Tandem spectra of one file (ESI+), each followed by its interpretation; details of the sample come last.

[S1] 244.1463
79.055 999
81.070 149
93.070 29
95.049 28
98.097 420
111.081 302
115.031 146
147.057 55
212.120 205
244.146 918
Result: Neutral losses: CH4O to 212.120. Small ions: 111.081 C7H11O+, 98.097 C6H12N+, 81.070 C6H9+, 79.055 C6H7+. Tentative formulas, best first: C12H23NO2P+ (score 0.58, explains 93%). If right, neutral C12H22NO2P, [M+H]+. RT 3.4 min.

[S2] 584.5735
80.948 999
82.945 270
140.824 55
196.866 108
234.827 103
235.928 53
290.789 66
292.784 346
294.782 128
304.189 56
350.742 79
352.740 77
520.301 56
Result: Likely inorganic or metal-containing ion. Estimated probability 0.80. RT 0.6 min.

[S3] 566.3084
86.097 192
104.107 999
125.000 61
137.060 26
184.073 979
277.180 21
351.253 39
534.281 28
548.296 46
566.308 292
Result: Best ion formula, uncertain: C26H49NO10P+. Estimated probability 0.63. RT 4.4 min.
Peak assignments: 566.308 = C26H49NO10P+ precursor; 184.073 = C5H15NO4P+; 125.000 = C2H6O4P+; 104.107 = C5H14NO+; 86.097 = C5H12N+

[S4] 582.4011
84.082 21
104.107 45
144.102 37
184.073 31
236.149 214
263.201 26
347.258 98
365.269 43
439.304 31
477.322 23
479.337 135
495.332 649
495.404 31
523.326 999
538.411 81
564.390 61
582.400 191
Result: Best ion formula, uncertain: C32H56NO8+. This ion alone may not settle the call. Estimated probability 0.71. RT 4.9 min.
Peak assignments: 582.400 = C32H56NO8+ precursor; 564.390 = C32H54NO7+ loss of H2O; 538.411 = C31H56NO6+ loss of CO2; 523.326 = C29H47O8+ loss of C3H9N; 495.332 = C28H47O7+ loss of C4H9NO; 479.337 = C28H47O6+; 365.269 = C22H37O4+; 347.258 = C22H35O3+; 236.149 = C10H22NO5+; 104.107 = C5H14NO+

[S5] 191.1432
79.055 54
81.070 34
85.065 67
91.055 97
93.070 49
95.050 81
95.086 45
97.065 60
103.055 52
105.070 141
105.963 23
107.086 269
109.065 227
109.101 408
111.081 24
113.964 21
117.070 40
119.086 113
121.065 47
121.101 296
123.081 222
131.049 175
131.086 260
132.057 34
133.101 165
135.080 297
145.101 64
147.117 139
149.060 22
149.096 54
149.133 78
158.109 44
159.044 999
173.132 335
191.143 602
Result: Ion formula C13H19O+; adduct and structure open. Estimated probability 1.00. RT 4.1 min.
Structure candidates for C13H18O [M+H]+, most likely first: 4-(2,6,6-trimethylcyclohex-2-en-1-ylidene)but-3-en-2-one, CC(=O)C=C=C1C(C)=CCCC1(C)C 0.23; 4-(6,6-dimethyl-2-bicyclo[3.1.1]hept-2-enyl)but-3-en-2-one, CC(=O)C=CC1=CCC2CC1C2(C)C 0.08; other 0.69
Peak assignments: 191.143 = C13H19O+ precursor; 173.132 = C13H17+ loss of H2O; 149.133 = C11H17+ loss of C2H2O; 149.096 = C10H13O+ loss of C3H6; 147.117 = C11H15+ loss of C2H4O; 145.101 = C11H13+ loss of C2H6O; 135.080 = C9H11O+ loss of C4H8; 133.101 = C10H13+ loss of C3H6O; 131.086 = C10H11+ loss of C3H8O; 123.081 = C8H11O+ loss of C5H8; 121.101 = C9H13+ loss of C4H6O; 121.065 = C8H9O+ loss of C5H10; 119.086 = C9H11+ loss of C4H8O; 109.101 = C8H13+ loss of C5H6O; 109.065 = C7H9O+ loss of C6H10; 107.086 = C8H11+ loss of C5H8O; 105.070 = C8H9+ loss of C5H10O; 103.055 = C8H7+ loss of C5H12O; 97.065 = C6H9O+ loss of C7H10; 95.086 = C7H11+ loss of C6H8O; 95.050 = C6H7O+ loss of C7H12; 93.070 = C7H9+ loss of C6H10O; 91.055 = C7H7+; 85.065 = C5H9O+; 79.055 = C6H7+

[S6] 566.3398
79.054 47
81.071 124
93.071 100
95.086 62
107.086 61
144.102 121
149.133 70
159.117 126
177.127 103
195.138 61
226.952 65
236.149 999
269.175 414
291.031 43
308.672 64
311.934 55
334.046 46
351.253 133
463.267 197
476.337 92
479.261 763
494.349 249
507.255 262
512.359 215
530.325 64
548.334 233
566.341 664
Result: Small ions: 159.117 C12H15+, 149.133 C11H17+, 144.102 C7H14NO2+, 107.086 C8H11+, 95.086 C7H11+, 93.071 C7H9+, 81.071 C6H9+. RT 4.6 min.

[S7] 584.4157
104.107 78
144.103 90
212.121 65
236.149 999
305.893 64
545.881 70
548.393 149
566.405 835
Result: Small ions: 144.103 C7H14NO2+, 104.107 C5H14NO+. RT 4.5 min.

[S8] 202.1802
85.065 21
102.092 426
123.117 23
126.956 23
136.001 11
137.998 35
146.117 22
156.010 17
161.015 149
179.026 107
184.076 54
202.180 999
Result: Likely 4-Hydroxy-1-(2-hydroxyethyl)-2,2,6,6-tetramethylpiperidine, CC1(C)CC(O)CC(C)(C)N1CCO (C11H23NO2, [M+H]+). Estimated probability 0.71. RT 0.7 min.
Structure candidates for C11H23NO2 [M+H]+, most likely first: 4-Hydroxy-1-(2-hydroxyethyl)-2,2,6,6-tetramethylpiperidine, CC1(C)CC(O)CC(C)(C)N1CCO 0.71; other 0.29
Peak assignments: 202.180 = C11H24NO2+ precursor; 146.117 = C7H16NO2+ loss of C4H8; 123.117 = C9H15+ loss of C2H9NO2; 102.092 = C5H12NO+; 85.065 = C5H9O+

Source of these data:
Source: Stachytarpheta cayennensis
MS platform: Q Exactive
Extract: methanol-water (4:1)
Latitude and longitude as deposited: 21.64 N, 158.07 W
Material: plant
Method: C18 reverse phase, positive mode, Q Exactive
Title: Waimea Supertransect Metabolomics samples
